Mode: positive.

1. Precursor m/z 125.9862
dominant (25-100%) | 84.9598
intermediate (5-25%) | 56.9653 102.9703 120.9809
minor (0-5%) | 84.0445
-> Probably not a sample metabolite as such: calcium adduct ion, CaC3H4NO2+. Estimated probability 0.65. Retention 3.7 min.

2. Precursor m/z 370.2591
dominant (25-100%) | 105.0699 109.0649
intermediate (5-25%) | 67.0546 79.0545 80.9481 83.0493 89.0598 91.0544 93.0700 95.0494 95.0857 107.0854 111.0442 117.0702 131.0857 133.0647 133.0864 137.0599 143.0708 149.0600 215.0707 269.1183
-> Best ion formula, uncertain: C20H36NO5+. Estimated probability 0.83. Retention 3.7 min.
Annotated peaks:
- 67.0546 C5H7+
- 79.0545 C6H7+
- 83.0493 C5H7O+
- 91.0544 C7H7+
- 93.0700 C7H9+
- 95.0494 C6H7O+
- 95.0857 C7H11+
- 105.0699 C8H9+
- 107.0854 C8H11+
- 109.0649 C7H9O+
- 111.0442 C6H7O2+
- 117.0702 C9H9+
- 131.0857 C10H11+
- 133.0647 C9H9O+
- 137.0599 C8H9O2+
- 143.0708 C7H11O3+
- 149.0600 C9H9O2+

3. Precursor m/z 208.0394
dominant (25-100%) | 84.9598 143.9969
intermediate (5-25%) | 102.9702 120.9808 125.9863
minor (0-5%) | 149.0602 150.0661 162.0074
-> Probably not a sample metabolite as such: calcium adduct ion, CaC7H10N3O2+. Estimated probability 0.80. Retention 3.7 min.

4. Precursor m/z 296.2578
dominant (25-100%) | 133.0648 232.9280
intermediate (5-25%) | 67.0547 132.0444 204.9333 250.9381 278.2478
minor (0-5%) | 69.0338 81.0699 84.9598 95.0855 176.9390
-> Best ion formula, uncertain: C18H34NO2+. Estimated probability 0.66. Retention 3.8 min.
Annotated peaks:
- 67.0547 C5H7+
- 95.0855 C7H11+
- 133.0648 C9H9O+ loss of C9H25NO
- 278.2478 C18H32NO+ loss of H2O

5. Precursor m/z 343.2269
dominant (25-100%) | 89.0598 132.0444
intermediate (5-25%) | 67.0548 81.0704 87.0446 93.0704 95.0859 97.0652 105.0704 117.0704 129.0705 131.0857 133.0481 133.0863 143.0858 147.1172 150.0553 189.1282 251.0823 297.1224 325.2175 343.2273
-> Best ion formula, uncertain: C22H31O3+. Estimated probability 0.79. Retention 3.8 min.
Annotated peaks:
- 67.0548 C5H7+
- 81.0704 C6H9+
- 87.0446 C4H7O2+
- 93.0704 C7H9+
- 95.0859 C7H11+
- 97.0652 C6H9O+
- 105.0704 C8H9+
- 117.0704 C9H9+
- 129.0705 C10H9+
- 131.0857 C10H11+
- 143.0858 C11H11+
- 147.1172 C11H15+ loss of C11H16O3
- 189.1282 C13H17O+ loss of C9H14O2
- 325.2175 C22H29O2+ loss of H2O
- 343.2273 C22H31O3+ precursor
Possible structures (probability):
- Trimegestone, CC(O)C(=O)C1(C)CCC2C3CCC4=CC(=O)CCC4=C3CCC21C as [M+H]+ 0.18
- Iloprost, CC#CCC(C)C(O)C=CC1C(O)CC2CC(=CCCCC(=O)O)CC21 as [M+H-H2O]+ 0.07
- something else 0.75

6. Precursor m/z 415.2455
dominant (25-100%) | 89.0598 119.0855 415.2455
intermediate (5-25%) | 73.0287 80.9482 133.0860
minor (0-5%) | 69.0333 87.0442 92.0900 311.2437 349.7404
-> Best ion formula, uncertain: C23H36NaO5+. A better scan would help confirm this. Estimated probability 0.83. Retention 3.8 min.
Annotated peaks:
- 69.0333 C4H5O+
- 73.0287 C3H5O2+
- 87.0442 C4H7O2+
- 119.0855 C9H11+
- 415.2455 C23H36NaO5+ precursor

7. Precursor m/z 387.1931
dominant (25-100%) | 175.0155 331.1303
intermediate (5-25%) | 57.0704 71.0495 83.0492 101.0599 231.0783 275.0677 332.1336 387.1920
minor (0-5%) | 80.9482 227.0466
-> Best ion formula, uncertain: C21H27N2O5+. Estimated probability 0.75. Retention 3.8 min.
Annotated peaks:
- 57.0704 C4H9+
- 71.0495 C4H7O+
- 83.0492 C5H7O+
- 101.0599 C5H9O2+
- 275.0677 C13H11N2O5+ loss of C8H16
- 331.1303 C17H19N2O5+ loss of C4H8
- 387.1920 C21H27N2O5+ precursor

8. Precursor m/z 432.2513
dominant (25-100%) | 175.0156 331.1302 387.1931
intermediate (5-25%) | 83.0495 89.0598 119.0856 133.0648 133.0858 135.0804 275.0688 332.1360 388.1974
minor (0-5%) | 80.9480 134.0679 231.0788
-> Neutral losses: C2H7N to 387.1931. Fragments with one fitting formula: 119.0856 C9H11+, 89.0598 C4H9O2+, 83.0495 C5H7O+. Retention 3.8 min.

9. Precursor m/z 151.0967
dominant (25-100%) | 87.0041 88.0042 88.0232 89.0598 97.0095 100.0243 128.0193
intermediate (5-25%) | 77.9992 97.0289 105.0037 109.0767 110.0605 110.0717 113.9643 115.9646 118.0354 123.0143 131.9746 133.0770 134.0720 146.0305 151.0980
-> The ion is C6H15O4+. Some main peaks are unassigned, so the spectrum may be mixed. Retention 3.8 min.

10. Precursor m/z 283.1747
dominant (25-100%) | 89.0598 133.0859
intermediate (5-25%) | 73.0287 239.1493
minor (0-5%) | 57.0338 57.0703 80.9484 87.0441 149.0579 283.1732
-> [M+H]+ of C12H26O7; best candidate, uncertain: Hexaethylene glycol, OCCOCCOCCOCCOCCOCCO. Class: Organooxygen compounds. Estimated probability 0.60. Retention 3.8 min.
Annotated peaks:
- 73.0287 C3H5O2+
- 89.0598 C4H9O2+ loss of C8H18O5
- 133.0859 C6H13O3+ loss of C6H14O4
- 239.1493 C10H23O6+ loss of C2H4O
- 283.1732 C12H27O7+ precursor
Possible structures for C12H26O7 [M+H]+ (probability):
- Hexaethylene glycol, OCCOCCOCCOCCOCCOCCO 0.60
- something else 0.40

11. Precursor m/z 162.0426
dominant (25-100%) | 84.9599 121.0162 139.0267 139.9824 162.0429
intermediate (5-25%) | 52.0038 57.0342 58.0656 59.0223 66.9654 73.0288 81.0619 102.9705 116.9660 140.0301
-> Fragments with one fitting formula: 58.0656 C3H8N+, 57.0342 C3H5O+. Retention 3.8 min.

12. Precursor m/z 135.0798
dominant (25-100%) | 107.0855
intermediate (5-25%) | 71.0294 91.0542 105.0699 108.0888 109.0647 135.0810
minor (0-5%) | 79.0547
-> C9H11O+; most likely C9H10O as [M+H]+. No structure assigned. Class: Benzene and substituted derivatives. Estimated probability 0.88. Retention 3.9 min.
Annotated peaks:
- 91.0542 C7H7+ loss of C2H4O
- 105.0699 C8H9+ loss of CH2O
- 107.0855 C8H11+ loss of CO
- 109.0647 C7H9O+ loss of C2H2
- 135.0810 C9H11O+ precursor
Possible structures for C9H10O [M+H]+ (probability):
- 3,4-Dimethylbenzaldehyde, Cc1ccc(C=O)cc1C 0.15
- 2,4-Dimethylbenzaldehyde, Cc1ccc(C=O)c(C)c1 0.07
- 3,5-Dimethylbenzaldehyde, Cc1cc(C)cc(C=O)c1 0.04
- something else 0.74

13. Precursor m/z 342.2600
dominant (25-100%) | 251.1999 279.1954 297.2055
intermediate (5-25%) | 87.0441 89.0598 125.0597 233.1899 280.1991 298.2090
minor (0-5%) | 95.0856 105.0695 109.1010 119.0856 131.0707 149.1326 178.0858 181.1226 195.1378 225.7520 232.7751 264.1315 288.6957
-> Fragments with one fitting formula: 89.0598 C4H9O2+, 87.0441 C4H7O2+. Retention 3.9 min.

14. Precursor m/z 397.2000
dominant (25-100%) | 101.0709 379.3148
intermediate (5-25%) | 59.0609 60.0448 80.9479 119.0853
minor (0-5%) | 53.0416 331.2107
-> The ion is C24H29O5+. A better scan would help confirm this. Some main peaks are unassigned, so the spectrum may be mixed. Retention 3.9 min.

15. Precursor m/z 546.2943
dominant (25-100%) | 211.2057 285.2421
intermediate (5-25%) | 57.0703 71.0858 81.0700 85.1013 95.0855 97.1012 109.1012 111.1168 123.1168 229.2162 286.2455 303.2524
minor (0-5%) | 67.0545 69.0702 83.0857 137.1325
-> Tentatively the lipid SQMG 14:0 (C23H44O11S, [M+NH4]+). Estimated probability 0.65. Retention 3.9 min.
Annotated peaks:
- 57.0703 C4H9+
- 67.0545 C5H7+
- 69.0702 C5H9+
- 71.0858 C5H11+
- 81.0700 C6H9+
- 85.1013 C6H13+
- 95.0855 C7H11+
- 97.1012 C7H13+
- 109.1012 C8H13+
- 111.1168 C8H15+
- 123.1168 C9H15+
- 211.2057 C14H27O+
- 229.2162 C14H29O2+
- 285.2421 C17H33O3+
- 303.2524 C17H35O4+

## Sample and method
Source given for the study: environmental samples
MS platform: Q Exactive
Preparation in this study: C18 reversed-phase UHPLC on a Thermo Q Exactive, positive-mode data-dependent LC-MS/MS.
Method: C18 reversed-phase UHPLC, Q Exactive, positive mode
Data set: EMP 500 Metabolomics
